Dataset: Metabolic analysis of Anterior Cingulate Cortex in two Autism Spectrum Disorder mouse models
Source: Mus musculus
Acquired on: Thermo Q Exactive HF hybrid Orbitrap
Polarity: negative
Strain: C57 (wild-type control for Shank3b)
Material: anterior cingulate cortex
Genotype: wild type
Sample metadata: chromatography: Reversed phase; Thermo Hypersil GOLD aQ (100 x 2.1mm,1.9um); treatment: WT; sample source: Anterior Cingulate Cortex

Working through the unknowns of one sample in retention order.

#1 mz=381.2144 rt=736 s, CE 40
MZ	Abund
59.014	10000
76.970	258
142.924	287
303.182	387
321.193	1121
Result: Tentative composition C17H33O9-. This scan alone may not settle the call. (p = 0.76).
Assigned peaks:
- 59.014 C2H3O2-
- 321.193 C15H29O7-

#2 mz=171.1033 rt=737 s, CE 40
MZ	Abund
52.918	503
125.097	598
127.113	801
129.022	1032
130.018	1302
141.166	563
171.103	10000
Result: Tentative composition C9H15O3-.

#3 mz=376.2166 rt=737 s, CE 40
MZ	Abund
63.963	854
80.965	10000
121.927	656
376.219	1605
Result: Tentative composition C18H34NO5S-. This scan alone may not settle the call. (p = 0.80).
Assigned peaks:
- 80.965 HO3S-
- 376.219 precursor

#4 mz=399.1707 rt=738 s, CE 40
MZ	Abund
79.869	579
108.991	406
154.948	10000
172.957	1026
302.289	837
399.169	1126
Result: Tentative composition C23H22F3N2O-. Another ion of the same compound would help confirm this. Much of the strong signal is not assigned to this ion.

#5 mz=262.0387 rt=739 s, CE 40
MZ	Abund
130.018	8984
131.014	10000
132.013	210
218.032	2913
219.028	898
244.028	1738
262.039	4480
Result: Reads as metal adduct ion. (p = 0.60)

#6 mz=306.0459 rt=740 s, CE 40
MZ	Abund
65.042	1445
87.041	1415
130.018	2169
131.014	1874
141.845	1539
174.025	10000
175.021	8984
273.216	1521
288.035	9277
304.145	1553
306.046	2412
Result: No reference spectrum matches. Ranked ion formulas (unconfirmed): C14H10ClFN3O2-, score 0.36. Precursor loses H2O to 288.035.

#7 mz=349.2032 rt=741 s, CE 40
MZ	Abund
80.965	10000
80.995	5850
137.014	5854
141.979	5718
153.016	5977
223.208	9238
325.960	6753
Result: Ion formula C20H29O5-; adduct and structure open. Much of the strong signal is not assigned to this ion.

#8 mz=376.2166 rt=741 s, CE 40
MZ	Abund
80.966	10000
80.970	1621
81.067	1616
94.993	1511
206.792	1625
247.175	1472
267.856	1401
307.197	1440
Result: Tentative composition C18H34NO5S-. This scan alone may not settle the call. (p = 0.80).
Assigned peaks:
- 80.966 HO3S-
- 247.175 C13H27O2S-
